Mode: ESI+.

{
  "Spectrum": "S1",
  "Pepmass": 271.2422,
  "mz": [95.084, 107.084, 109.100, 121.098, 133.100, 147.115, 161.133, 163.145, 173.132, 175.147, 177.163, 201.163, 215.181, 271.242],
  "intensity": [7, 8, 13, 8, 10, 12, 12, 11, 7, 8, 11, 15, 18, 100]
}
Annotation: Tentative composition C20H31+. A better scan would help confirm this. Elutes at 892 s.

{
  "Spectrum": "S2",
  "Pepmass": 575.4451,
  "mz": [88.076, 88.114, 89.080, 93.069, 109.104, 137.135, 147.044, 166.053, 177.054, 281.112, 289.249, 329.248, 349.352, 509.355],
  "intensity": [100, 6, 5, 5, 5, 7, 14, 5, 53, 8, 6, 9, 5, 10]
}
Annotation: Fragments with one fitting formula: 93.069 C7H9+, 88.076 C4H10NO+. Elutes at 893 s.

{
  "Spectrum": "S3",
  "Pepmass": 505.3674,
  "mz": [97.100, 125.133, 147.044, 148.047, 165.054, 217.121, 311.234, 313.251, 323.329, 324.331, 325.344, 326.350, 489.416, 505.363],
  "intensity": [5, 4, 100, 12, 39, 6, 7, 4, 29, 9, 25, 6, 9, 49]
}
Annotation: Tentative composition C32H50NaO3+. Another ion of the same compound would help confirm this. (p = 0.85). Elutes at 895 s.
Assigned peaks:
97.100: C7H13+
147.044: C9H7O2+
165.054: C9H9O3+
217.121: C14H17O2+
313.251: C22H33O+
323.329: C22H43O+
325.344: C22H45O+

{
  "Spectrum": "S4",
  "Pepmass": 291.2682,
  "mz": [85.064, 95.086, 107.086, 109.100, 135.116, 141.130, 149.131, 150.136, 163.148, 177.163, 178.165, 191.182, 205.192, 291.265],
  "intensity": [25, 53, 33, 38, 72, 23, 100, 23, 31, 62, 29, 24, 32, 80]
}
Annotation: Fragments with one fitting formula: 163.148 C12H19+, 107.086 C8H11+, 95.086 C7H11+. Elutes at 897 s.

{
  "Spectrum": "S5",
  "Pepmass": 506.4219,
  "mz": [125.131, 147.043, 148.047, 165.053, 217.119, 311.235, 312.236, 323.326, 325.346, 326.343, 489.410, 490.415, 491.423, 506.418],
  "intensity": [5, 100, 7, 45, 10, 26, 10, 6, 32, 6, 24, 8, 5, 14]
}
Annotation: Tentative composition C31H56NO4+. A better scan would help confirm this. (p = 0.79). Elutes at 899 s.
Assigned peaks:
147.043: C9H7O2+
325.346: C22H45O+
506.418: C31H56NO4+ precursor

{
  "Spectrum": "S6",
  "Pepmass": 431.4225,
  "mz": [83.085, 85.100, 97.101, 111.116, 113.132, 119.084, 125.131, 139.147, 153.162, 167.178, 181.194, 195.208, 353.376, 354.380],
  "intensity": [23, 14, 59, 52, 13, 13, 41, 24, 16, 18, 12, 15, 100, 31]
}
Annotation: Fragments with one fitting formula: 153.162 C11H21+, 139.147 C10H19+, 125.131 C9H17+, 119.084 C9H11+, 113.132 C8H17+, 111.116 C8H15+, 97.101 C7H13+, 85.100 C6H13+, 83.085 C6H11+. Formula candidates: C25H55N2O3+ (score 0.09, explains 76%). Elutes at 900 s.

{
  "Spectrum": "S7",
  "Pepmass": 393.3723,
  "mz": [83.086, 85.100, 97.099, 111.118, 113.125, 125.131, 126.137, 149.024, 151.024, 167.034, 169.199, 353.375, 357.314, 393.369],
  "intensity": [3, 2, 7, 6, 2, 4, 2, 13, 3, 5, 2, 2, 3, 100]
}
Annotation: Composition C24H50NaO2+; not identified further. Another ion of the same compound would help confirm this. Elutes at 902 s.

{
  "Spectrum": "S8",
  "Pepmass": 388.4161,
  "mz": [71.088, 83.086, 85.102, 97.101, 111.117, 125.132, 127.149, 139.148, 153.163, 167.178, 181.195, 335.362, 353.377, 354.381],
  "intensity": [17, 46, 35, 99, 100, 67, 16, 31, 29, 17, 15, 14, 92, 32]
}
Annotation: Tentative composition C24H54NO2+. Another ion of the same compound would help confirm this. (p = 0.86). Elutes at 902 s.
Assigned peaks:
83.086: C6H11+
97.101: C7H13+
111.117: C8H15+
125.132: C9H17+
139.148: C10H19+
153.163: C11H21+
181.195: C13H25+
353.377: C24H49O+

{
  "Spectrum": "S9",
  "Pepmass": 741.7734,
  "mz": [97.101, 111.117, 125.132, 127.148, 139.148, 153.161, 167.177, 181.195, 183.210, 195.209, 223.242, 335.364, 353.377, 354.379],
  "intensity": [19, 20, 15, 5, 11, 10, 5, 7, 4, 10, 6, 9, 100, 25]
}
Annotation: Fragments with one fitting formula: 139.148 C10H19+, 125.132 C9H17+, 111.117 C8H15+, 97.101 C7H13+. Elutes at 902 s.

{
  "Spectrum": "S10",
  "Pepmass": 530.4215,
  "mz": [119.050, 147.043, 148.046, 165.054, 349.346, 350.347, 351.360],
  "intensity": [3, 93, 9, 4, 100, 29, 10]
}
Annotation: C33H56NO4+; most likely C33H52O4 as [M+NH4]+. No structure assigned. (p = 0.73). Elutes at 903 s.
Assigned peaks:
147.043: C9H7O2+
349.346: C24H45O+
351.360: C24H47O+

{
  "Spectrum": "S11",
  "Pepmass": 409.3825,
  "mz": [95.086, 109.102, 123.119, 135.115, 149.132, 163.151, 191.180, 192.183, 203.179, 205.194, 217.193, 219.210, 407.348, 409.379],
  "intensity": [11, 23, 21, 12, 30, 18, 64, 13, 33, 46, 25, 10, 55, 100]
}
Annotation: Tentative composition C30H49+. A better scan would help confirm this. (p = 0.85). Elutes at 904 s.
Assigned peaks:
191.180: C14H23+
203.179: C15H23+
205.194: C15H25+
217.193: C16H25+
219.210: C16H27+
409.379: C30H49+ precursor

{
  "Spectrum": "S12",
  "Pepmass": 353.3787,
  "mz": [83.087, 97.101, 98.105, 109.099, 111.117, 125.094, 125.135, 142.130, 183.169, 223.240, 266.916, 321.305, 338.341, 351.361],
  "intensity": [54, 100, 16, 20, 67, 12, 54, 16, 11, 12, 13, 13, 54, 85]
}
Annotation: Tentative composition C24H49O+. Elutes at 904 s.

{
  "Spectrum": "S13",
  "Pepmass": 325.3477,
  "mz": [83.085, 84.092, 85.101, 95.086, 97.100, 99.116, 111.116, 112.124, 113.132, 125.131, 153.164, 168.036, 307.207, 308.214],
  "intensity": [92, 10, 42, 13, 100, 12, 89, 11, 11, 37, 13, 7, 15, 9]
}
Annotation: A weak lead: FOH 22:1, C22H44O, [M+H]+. (p = 0.55). Elutes at 906 s.
Assigned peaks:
83.085: C6H11+
85.101: C6H13+
95.086: C7H11+
97.100: C7H13+
99.116: C7H15+
111.116: C8H15+
113.132: C8H17+
125.131: C9H17+

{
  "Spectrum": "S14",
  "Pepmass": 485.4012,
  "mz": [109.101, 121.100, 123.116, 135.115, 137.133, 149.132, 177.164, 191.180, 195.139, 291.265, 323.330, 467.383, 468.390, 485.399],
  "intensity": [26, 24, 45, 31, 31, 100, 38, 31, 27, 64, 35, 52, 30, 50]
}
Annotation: C32H53O3+; most likely C32H52O3 as [M+H]+. No structure assigned. (p = 0.81). Elutes at 908 s.
Assigned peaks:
109.101: C8H13+
177.164: C13H21+
191.180: C14H23+
323.330: C22H43O+
485.399: C32H53O3+ precursor

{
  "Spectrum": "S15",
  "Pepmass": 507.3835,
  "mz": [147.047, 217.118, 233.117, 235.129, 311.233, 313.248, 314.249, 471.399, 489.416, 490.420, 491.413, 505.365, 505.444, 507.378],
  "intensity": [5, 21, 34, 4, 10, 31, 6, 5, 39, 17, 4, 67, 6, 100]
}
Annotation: Composition C32H52NaO3+; not identified further. Another ion of the same compound would help confirm this. Elutes at 909 s.

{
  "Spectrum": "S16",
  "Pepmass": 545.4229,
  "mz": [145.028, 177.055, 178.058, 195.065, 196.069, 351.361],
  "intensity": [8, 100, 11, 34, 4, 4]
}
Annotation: Tentative composition C34H57O5+. (p = 0.65). Elutes at 912 s.
Assigned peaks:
145.028: C9H5O2+
177.055: C10H9O3+
195.065: C10H11O4+

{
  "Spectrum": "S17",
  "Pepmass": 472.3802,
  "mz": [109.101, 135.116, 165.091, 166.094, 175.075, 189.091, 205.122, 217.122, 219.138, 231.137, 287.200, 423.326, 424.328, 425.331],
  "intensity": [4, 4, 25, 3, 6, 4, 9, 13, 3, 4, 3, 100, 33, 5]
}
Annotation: [M+NH4]+ of C30H46O3; a weak lead is COCc1c(O)c(C)c(C)c2c1CCC(C)(CCC=C(C)CCC=C(C)CCC=C(C)C)O2 or something close to it. (p = 0.51). Elutes at 912 s.
Ranked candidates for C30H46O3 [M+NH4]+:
COCc1c(O)c(C)c(C)c2c1CCC(C)(CCC=C(C)CCC=C(C)CCC=C(C)C)O2 (0.15)
not listed (0.85)
Assigned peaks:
165.091: C10H13O2+
175.075: C11H11O2+
189.091: C12H13O2+
205.122: C13H17O2+
217.122: C14H17O2+
423.326: C29H43O2+

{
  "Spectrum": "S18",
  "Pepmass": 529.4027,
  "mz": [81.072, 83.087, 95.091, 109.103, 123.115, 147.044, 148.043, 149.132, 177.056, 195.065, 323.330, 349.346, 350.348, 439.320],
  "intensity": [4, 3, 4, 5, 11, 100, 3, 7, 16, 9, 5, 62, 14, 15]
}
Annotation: Tentative composition C32H53N2O4+. A better scan would help confirm this. (p = 0.80). Elutes at 912 s.
Assigned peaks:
147.044: C9H7O2+
177.056: C13H7N+•
195.065: C10H11O4+
323.330: C22H43O+
349.346: C24H45O+
439.320: C29H43O3+

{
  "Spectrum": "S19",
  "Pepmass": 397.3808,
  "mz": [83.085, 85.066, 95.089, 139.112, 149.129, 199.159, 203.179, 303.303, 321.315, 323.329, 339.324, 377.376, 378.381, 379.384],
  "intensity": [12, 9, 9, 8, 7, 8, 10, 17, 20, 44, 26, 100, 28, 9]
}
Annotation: Composition C24H49N2O2+; not identified further. Another ion of the same compound would help confirm this. Elutes at 916 s.

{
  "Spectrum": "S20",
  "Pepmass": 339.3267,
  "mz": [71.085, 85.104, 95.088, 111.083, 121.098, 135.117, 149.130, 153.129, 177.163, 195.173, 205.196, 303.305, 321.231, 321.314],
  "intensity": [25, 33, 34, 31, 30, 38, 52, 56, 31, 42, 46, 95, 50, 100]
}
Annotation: Composition C22H43O2+; not identified further. Much of the strong signal is not assigned to this ion. Elutes at 918 s.

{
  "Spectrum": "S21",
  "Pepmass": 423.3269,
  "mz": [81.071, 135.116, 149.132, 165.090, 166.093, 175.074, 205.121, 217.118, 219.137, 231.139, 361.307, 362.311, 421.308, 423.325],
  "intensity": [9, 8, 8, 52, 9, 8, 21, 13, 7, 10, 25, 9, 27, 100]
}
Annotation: Tentative composition C29H43O2+. (p = 0.87). Elutes at 920 s.
Ranked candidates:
Vatiquinone, CC(C)=CCCC(C)=CCCC(C)=CCCC(C)(O)CCC1=C(C)C(=O)C(C)=C(C)C1=O as [M+H-H2O]+ (0.32)
CC(C)=CCCC(C)=CC=CC(C)=CCCC1(C)CCc2c(C)c(O)c(C)c(C)c2O1 as [M+H]+ (0.12)
CC(C)=CCCC(C)=CCCC(C)=CCCC(C)=CCC1=C(C)C(C)=C(C)C(=O)C1=O as [M+H]+ (0.08)
not listed (0.48)
Assigned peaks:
165.090: C10H13O2+
175.074: C11H11O2+
205.121: C13H17O2+
219.137: C14H19O2+
423.325: C29H43O2+ precursor

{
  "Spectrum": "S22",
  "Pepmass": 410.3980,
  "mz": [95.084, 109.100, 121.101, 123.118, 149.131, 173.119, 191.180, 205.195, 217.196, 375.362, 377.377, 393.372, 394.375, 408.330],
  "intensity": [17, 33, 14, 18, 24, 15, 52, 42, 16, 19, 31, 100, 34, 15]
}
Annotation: Fragments with one fitting formula: 109.100 C8H13+. Elutes at 920 s.

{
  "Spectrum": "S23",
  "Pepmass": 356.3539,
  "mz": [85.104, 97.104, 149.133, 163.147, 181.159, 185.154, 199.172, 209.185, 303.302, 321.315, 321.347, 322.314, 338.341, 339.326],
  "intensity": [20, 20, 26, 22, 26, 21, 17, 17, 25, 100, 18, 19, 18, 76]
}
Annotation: Likely the lipid FA 22:1 (C22H42O2, [M+NH4]+). (p = 0.75). Elutes at 920 s.
Assigned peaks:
163.147: C12H19+
181.159: C12H21O+
185.154: C11H21O2+
303.302: C22H39+
321.315: C22H41O+
338.341: C22H44NO+
339.326: C22H43O2+

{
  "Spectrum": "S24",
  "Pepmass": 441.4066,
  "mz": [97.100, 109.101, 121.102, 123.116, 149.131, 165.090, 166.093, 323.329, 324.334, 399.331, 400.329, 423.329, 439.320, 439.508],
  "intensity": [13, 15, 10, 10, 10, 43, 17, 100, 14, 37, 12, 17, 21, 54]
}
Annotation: Tentative composition C26H53N2O3+. (p = 0.60). Elutes at 921 s.
Assigned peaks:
97.100: C7H13+
109.101: C8H13+
165.090: C10H13O2+
323.329: C22H43O+

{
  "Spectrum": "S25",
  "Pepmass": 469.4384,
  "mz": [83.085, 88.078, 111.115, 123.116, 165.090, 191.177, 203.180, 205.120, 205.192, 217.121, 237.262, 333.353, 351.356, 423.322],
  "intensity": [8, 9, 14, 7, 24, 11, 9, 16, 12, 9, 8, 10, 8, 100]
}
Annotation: Tentative composition C28H57N2O3+. Another ion of the same compound would help confirm this. Much of the strong signal is not assigned to this ion. Elutes at 923 s.

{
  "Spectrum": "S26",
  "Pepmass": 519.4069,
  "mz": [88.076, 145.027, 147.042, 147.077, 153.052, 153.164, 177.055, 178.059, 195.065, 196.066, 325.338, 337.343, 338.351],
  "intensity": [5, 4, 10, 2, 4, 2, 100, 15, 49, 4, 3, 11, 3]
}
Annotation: Tentative composition C32H55O5+. A better scan would help confirm this. (p = 0.72). Elutes at 925 s.
Assigned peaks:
145.027: C9H5O2+
177.055: C10H9O3+
195.065: C10H11O4+

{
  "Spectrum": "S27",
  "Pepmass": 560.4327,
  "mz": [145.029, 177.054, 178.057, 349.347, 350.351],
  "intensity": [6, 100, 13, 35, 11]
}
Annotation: C34H58NO5+; most likely C34H54O5 as [M+NH4]+. No structure assigned. (p = 0.89). Elutes at 926 s.
Assigned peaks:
177.054: C10H9O3+
349.347: C24H45O+

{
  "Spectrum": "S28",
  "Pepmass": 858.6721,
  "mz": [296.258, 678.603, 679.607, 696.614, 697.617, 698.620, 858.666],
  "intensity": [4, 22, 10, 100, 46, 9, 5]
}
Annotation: A weak lead: HexCer 42:2;O5, C48H91NO11, [M+H]+. A better scan would help confirm this. (p = 0.65). Elutes at 928 s.
Assigned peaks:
296.258: C18H34NO2+
678.603: C42H80NO5+
696.614: C42H82NO6+
858.666: C48H92NO11+ precursor

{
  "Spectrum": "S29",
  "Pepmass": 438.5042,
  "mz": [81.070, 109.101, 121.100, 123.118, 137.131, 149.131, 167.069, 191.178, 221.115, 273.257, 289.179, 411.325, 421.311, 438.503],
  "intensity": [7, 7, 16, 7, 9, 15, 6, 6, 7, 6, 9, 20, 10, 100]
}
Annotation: Fragments with one fitting formula: 137.131 C10H17+, 109.101 C8H13+, 81.070 C6H9+. Elutes at 929 s.

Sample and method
Organism: Euphorbia hirta
Acquired on: Maxis II q-TOF
Preparation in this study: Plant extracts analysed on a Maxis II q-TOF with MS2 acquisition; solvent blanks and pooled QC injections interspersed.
Run details: material: stem
Dataset: Various plant parts
Keywords: Euphorbia, LC-MS
MassIVE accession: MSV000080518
